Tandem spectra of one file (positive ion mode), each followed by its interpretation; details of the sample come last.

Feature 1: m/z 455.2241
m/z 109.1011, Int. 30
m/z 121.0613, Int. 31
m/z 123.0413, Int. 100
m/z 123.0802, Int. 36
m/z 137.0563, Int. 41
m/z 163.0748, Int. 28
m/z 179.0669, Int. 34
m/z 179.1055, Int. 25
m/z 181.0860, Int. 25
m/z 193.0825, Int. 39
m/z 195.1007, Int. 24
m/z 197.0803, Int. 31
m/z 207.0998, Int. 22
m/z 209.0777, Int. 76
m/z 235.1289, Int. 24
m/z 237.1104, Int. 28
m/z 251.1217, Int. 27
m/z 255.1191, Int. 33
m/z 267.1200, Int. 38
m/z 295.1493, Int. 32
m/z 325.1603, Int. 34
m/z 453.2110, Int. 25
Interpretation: Ion C21H36NaO9+, likely [M+Na]+ of C21H36O9; structure open. It comes off at 9.0 min.
Peak assignments: 207.0998 C10H16NaO3+ | 163.0748 C10H11O2+ | 109.1011 C8H13+

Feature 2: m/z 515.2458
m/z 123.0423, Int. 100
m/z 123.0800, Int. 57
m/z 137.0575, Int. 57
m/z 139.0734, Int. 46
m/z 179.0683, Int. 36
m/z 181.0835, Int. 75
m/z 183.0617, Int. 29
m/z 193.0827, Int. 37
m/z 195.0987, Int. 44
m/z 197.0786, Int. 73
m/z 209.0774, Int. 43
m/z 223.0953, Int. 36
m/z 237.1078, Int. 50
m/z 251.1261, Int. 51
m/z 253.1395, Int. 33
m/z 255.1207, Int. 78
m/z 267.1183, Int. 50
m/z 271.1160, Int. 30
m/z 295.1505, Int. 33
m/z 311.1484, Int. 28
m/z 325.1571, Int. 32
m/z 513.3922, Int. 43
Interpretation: Best ion formula, uncertain: C21H35N6O9+. The call may need more than this one scan. It comes off at 8.9 min.
Peak assignments: 311.1484 C16H23O6+ | 271.1160 C11H17N3O5+• | 253.1395 C9H21N2O6+ | 251.1261 C12H17N3O3+•

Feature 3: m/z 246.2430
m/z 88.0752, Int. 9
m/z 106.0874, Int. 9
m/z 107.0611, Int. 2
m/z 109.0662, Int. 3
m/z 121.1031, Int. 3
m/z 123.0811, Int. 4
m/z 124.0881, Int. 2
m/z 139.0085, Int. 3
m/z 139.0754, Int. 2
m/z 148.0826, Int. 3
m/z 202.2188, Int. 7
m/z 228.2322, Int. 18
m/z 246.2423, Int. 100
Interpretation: Ion formula C14H32NO2+; adduct and structure open. This scan alone may not settle the call. It comes off at 4.6 min.

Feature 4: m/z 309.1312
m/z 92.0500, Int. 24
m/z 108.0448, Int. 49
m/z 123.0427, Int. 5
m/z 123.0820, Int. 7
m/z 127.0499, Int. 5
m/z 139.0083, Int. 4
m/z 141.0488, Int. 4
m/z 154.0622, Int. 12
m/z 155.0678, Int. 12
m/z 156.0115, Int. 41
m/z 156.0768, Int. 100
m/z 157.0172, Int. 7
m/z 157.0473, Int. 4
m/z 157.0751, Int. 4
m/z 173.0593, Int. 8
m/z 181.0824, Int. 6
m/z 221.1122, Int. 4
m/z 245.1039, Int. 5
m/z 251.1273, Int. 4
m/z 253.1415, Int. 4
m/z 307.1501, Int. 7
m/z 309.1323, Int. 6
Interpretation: By mass alone: 156.0768 C6H10N3O2+, 108.0448 C6H6NO+, 92.0500 C6H6N+. It comes off at 4.0 min.

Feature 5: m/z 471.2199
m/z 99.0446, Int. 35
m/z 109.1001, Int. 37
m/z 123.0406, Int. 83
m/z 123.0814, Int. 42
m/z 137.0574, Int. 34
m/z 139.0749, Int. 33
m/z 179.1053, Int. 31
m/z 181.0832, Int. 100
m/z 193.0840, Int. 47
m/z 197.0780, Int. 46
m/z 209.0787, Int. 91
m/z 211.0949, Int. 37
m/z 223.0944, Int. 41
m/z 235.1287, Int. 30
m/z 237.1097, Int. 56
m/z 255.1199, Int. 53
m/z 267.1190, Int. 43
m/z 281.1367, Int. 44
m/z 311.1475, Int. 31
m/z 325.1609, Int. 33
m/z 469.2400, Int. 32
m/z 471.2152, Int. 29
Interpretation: Mass differences fit C6H10O4 to 325.1609. It comes off at 9.1 min.

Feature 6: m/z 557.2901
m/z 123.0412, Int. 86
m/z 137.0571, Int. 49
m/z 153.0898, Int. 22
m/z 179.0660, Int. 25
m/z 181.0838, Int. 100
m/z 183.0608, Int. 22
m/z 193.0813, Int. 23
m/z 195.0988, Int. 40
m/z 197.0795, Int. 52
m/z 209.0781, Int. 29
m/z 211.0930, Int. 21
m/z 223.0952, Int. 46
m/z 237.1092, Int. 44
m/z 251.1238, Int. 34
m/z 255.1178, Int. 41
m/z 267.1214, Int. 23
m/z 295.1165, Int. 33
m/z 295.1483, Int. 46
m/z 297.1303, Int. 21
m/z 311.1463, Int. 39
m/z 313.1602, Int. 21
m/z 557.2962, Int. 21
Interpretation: Unknown. It comes off at 8.5 min.

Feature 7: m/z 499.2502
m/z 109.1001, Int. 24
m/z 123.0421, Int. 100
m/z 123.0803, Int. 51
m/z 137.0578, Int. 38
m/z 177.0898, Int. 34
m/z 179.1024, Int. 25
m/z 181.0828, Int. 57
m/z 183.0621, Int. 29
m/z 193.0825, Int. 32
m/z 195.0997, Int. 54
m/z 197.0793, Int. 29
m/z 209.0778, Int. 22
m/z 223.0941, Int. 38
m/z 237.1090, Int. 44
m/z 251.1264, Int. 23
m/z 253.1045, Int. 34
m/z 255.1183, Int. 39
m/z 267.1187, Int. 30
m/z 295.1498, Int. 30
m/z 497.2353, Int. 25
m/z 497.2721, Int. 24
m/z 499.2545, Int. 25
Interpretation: Best ion formula, uncertain: C23H40NaO10+. It comes off at 9.0 min.
Peak assignments: 499.2545 precursor | 253.1045 C11H18NaO5+

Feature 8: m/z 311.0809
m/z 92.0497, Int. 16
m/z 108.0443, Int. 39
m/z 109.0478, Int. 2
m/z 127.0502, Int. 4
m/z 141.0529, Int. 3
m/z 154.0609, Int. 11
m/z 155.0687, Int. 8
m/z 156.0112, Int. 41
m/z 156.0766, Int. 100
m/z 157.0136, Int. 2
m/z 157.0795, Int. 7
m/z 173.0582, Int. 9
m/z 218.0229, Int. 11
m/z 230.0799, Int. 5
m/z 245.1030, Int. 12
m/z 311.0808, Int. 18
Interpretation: Likely Sulfadimethoxine, COc1cc(NS(=O)(=O)c2ccc(N)cc2)nc(OC)n1 (C12H14N4O4S, [M+H]+). Class: Benzene and substituted derivatives. It comes off at 3.8 min.
Ranked candidates for C12H14N4O4S [M+H]+: Sulfadimethoxine, COc1cc(NS(=O)(=O)c2ccc(N)cc2)nc(OC)n1, p=0.79 | sulphamoprine, COc1cc(OC)nc(NS(=O)(=O)c2ccc(N)cc2)n1, p=0.09 | Sulfadoxine, COc1ncnc(NS(=O)(=O)c2ccc(N)cc2)c1OC, p=0.05 | other, p=0.07
Peak assignments: 311.0808 precursor | 245.1030 C12H13N4O2+ (H2O2S lost) | 218.0229 C6H8N3O4S+ from *S(=O)(=O)Nc1cc(OC)nc(OC)n1 | 156.0766 C6H10N3O2+ from *Nc1cc(OC)nc(OC)n1 | 156.0112 C6H6NO2S+ from *S(=O)(=O)c1ccc(N)cc1 | 154.0609 C6H8N3O2+ from *Nc1cc(OC)nc(OC)n1 | 108.0443 C6H6NO+ | 92.0497 C6H6N+ from *c1ccc(N)cc1

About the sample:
Mass spectrometer: maXis
Preparation in this study: Plasma extracted with methanol, resuspended in 50% methanol; RP-HPLC C18 column, LC-MS/MS on maXis.
Run type: standard
Method: RP-HPLC C18, LC-MS/MS, maXis
Material: standard mix
Data set: HE test - plasma - untargeted MS
